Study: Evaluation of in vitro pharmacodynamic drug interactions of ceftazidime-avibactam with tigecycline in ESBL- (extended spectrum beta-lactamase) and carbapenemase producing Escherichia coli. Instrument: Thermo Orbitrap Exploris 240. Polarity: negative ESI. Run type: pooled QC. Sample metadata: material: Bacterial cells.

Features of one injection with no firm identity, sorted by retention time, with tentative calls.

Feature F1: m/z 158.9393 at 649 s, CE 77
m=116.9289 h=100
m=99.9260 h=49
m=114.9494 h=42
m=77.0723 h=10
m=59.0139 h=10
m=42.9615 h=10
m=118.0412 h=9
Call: Likely inorganic or metal-containing ion. Confidence 0.80.

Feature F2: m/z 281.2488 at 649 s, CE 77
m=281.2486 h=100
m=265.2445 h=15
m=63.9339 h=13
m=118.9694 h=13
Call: Composition C18H33O2-; not identified further.

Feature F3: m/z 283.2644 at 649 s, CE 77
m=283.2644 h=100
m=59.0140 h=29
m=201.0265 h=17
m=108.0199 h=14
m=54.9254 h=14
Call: Ion C18H35O2-, likely [M-H]- of C18H36O2; structure open.

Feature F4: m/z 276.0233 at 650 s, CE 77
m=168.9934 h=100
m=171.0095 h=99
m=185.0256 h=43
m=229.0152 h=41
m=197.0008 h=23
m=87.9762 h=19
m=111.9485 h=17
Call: Formula candidates: C14H8ClFNO2-, score 0.32.

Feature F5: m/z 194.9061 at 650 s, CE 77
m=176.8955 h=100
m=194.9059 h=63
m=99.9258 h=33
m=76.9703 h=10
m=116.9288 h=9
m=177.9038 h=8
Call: Likely inorganic or metal-containing ion. Confidence 0.80.

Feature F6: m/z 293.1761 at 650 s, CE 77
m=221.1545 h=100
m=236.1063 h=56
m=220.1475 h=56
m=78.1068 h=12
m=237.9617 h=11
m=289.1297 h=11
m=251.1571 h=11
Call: Formula candidates: C17H25O4-, score 0.86.

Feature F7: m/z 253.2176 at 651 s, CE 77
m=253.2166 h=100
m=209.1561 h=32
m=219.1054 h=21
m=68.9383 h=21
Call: Composition C16H29O2-; not identified further. This scan alone may not settle the call.

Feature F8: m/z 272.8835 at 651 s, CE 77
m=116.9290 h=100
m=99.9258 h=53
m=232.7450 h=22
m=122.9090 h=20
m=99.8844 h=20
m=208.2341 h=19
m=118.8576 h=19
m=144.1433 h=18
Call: Likely inorganic or metal-containing ion. Confidence 0.65.

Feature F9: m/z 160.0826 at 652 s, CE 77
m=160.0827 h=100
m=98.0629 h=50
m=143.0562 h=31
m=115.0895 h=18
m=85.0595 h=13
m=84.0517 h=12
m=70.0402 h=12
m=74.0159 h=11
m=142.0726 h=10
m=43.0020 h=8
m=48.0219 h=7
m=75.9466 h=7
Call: Losses from the precursor: NH3 to 143.0562, H2O to 142.0726.

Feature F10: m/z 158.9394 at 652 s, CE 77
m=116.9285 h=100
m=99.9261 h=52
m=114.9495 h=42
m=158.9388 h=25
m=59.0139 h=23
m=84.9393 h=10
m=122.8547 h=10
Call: Likely inorganic or metal-containing ion. Confidence 0.80.

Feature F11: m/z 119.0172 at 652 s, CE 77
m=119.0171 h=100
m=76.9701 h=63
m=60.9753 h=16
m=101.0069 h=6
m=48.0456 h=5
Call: Tentative composition C4H7O2S-. Class: Sulfonyls. Confidence 0.51.
Peak assignments: m/z 60.9753 CHOS- | m/z 76.9701 CHO2S- | m/z 101.0069 C4H5OS- | m/z 119.0171 precursor

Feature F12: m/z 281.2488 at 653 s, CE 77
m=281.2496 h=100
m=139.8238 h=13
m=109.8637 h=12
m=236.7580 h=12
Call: Composition C18H33O2-; not identified further.

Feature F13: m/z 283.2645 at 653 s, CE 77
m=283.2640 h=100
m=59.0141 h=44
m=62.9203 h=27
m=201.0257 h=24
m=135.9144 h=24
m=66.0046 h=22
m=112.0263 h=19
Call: Ion C18H35O2-, likely [M-H]- of C18H36O2; structure open.

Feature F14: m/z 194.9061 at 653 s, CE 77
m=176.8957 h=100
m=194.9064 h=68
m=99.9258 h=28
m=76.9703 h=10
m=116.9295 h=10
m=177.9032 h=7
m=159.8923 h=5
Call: Likely inorganic or metal-containing ion. Confidence 0.80.

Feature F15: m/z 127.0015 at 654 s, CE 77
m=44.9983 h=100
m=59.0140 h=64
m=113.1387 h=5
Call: Reads as salt cluster ion (C3H4O4Na-). This scan alone may not settle the call. Confidence 0.95.

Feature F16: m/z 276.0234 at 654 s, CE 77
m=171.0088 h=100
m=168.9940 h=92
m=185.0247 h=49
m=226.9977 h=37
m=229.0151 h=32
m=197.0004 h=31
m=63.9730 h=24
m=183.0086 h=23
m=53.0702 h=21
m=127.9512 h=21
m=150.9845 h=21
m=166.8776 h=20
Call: Reads as copper adduct ion (CuC9H15N3OS-). Confidence 0.57.

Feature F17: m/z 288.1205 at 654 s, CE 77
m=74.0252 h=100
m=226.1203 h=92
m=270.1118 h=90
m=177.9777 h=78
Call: Tentative composition C11H18N3O6-. Confidence 0.89.
Peak assignments: m/z 74.0252 C2H4NO2- | m/z 226.1203 C10H16N3O3-
Possible structures for C11H19N3O6 [M-H]- (probability): 30% Asp-Val-Gly, CC(C)C(NC(=O)C(N)CC(=O)O)C(=O)NCC(=O)O | 9% CCC(NC(=O)C(N)CCC(=O)O)C(=O)NCC(=O)O | 61% none of these

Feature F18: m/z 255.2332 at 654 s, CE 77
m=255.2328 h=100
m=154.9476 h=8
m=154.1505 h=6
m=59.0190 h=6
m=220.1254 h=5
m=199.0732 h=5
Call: Composition C16H31O2-; not identified further.

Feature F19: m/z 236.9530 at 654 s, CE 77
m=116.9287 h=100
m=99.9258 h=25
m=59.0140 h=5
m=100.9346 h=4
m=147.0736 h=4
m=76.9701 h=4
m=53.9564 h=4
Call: Likely inorganic or metal-containing ion. This scan alone may not settle the call. Confidence 0.78.

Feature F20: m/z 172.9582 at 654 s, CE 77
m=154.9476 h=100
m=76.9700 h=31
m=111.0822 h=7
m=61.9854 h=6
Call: Likely inorganic or metal-containing ion. Confidence 0.80.

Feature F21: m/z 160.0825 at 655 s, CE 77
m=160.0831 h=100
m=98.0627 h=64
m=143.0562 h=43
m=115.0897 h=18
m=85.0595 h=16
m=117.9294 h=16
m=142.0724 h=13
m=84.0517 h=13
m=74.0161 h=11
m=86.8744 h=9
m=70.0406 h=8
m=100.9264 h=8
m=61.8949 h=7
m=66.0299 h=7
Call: Losses from the precursor: NH3 to 143.0562, H2O to 142.0724.

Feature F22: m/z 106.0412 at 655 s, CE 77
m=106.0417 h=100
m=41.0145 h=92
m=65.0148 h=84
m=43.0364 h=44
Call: Ion C5H4N3-, likely [M-H]- of C5H5N3; structure open. Confidence 0.89.
Peak assignments: m/z 65.0148 C3HN2- | m/z 106.0417 precursor

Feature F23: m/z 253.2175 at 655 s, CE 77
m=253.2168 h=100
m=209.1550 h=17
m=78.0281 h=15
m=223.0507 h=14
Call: Ion C16H29O2-, likely [M-H]- of C16H30O2; structure open.

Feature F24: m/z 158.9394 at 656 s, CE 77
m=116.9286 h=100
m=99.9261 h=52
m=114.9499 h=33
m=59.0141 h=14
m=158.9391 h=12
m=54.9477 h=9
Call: Likely inorganic or metal-containing ion. Confidence 0.80.

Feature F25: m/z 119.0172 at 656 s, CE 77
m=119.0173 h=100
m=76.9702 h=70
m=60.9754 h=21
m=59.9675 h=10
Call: Tentative composition C4H7O2S-. Class: Sulfonyls. Confidence 0.51.
Peak assignments: m/z 60.9754 CHOS- | m/z 76.9702 CHO2S- | m/z 119.0173 precursor

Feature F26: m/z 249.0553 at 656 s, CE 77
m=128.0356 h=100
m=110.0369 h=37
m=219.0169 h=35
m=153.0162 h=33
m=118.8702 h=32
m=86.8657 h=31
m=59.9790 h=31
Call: Tentatively gamma-Glutamylcysteine, NC(CCC(=O)NC(CS)C(=O)O)C(=O)O (C8H14N2O5S, [M-H]-). Class: Carboxylic acids and derivatives. Confidence 0.59.
Peak assignments: m/z 110.0369 C6H6O2-• | m/z 128.0356 C5H6NO3-
Possible structures for C8H14N2O5S [M-H]- (probability): 59% gamma-Glutamylcysteine, NC(CCC(=O)NC(CS)C(=O)O)C(=O)O | 9% Cys-Glu, NC(CS)C(=O)NC(CCC(=O)O)C(=O)O | 8% glutamylcysteine, NC(CCC(=O)O)C(=O)NC(CS)C(=O)O | 24% none of these

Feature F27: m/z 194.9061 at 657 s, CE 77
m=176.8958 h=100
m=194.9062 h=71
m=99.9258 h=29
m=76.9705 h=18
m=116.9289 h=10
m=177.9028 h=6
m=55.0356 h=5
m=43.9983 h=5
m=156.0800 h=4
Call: Likely inorganic or metal-containing ion. Confidence 0.80.

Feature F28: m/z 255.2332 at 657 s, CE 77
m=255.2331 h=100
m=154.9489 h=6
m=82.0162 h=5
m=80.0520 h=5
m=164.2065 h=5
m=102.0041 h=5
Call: Composition C16H31O2-; not identified further.

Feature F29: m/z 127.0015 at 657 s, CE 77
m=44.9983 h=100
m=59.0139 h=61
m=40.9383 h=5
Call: Reads as salt cluster ion (C3H4O4Na-). This scan alone may not settle the call. Confidence 0.95.
